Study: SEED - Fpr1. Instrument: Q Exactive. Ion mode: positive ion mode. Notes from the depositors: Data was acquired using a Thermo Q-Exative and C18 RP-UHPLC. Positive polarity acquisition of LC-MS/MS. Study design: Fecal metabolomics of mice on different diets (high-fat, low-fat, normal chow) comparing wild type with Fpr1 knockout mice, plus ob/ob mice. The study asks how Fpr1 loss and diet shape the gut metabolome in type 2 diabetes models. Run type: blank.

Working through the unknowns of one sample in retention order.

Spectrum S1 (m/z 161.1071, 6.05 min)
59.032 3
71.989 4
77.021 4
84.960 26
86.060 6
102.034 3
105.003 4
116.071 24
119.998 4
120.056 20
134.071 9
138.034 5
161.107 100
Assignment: Losses from the precursor: C3H9N to 102.034.

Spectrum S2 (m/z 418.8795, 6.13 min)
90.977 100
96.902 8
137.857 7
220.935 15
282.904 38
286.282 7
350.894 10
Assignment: Reads as inorganic or metal-containing ion. (p = 0.80)

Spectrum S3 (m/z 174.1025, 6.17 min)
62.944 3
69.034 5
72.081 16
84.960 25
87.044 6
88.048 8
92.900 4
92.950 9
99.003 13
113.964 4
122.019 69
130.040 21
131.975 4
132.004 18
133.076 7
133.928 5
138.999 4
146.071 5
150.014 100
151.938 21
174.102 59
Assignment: Ion formula probably C10H12N3+. The call may need more than this one scan. Much of the strong signal is not assigned to this ion.

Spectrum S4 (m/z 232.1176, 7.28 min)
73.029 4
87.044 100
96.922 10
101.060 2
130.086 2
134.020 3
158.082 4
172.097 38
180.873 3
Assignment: [M+H]+ of C10H17NO5; best candidate, uncertain: 2-[acetyl(2-acetyloxyethyl)amino]ethyl acetate, CC(=O)OCCN(CCOC(C)=O)C(C)=O. Class: Carboxylic acids and derivatives. (p = 0.51).
Structure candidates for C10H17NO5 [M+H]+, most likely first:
  2-[acetyl(2-acetyloxyethyl)amino]ethyl acetate, CC(=O)OCCN(CCOC(C)=O)C(C)=O 0.51
  not listed 0.49
Fragment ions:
  m/z 172.097 C8H14NO3+
  m/z 158.082 C7H12NO3+
  m/z 87.044 C4H7O2+

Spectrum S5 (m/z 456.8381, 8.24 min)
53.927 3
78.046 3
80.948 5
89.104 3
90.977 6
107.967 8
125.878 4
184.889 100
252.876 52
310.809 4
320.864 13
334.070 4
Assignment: Reads as inorganic or metal-containing ion. (p = 0.80)
